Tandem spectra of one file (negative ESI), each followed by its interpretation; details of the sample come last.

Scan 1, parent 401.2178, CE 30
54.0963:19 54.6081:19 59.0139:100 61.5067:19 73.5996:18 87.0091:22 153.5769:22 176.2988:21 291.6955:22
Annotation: Main product ions: 87.0091 C3H3O3-, 59.0139 C2H3O2-. The ion is C20H33O8-. Some main peaks are unassigned, so the spectrum may be mixed. The spectrum may be mixed. Elutes at 2.7 min.

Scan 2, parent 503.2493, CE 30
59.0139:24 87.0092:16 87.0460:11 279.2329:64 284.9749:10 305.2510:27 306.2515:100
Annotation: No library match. No formula scored well. The spectrum may be mixed. Elutes at 2.7 min.

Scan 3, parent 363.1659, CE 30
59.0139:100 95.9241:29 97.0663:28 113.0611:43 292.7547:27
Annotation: Main product ions: 113.0611 C6H9O2-, 97.0663 C6H9O-, 59.0139 C2H3O2-. Ion formula probably C16H27O9-. Confidence 0.64. The spectrum may be mixed. Elutes at 2.7 min.

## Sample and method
Organism or sample type: Caenorhabditis elegans
Mass spectrometer: Thermo Orbitrap ID-X Tribrid
Material: whole worms (day 1 adults)
Time: day 1 adult
Medium: NGM plates with OP50, 51 mM NaCl
Method: negative mode lipidomics, C18
Genotype: wild type
Sample: sample source: C.Elegans tissue
Dataset: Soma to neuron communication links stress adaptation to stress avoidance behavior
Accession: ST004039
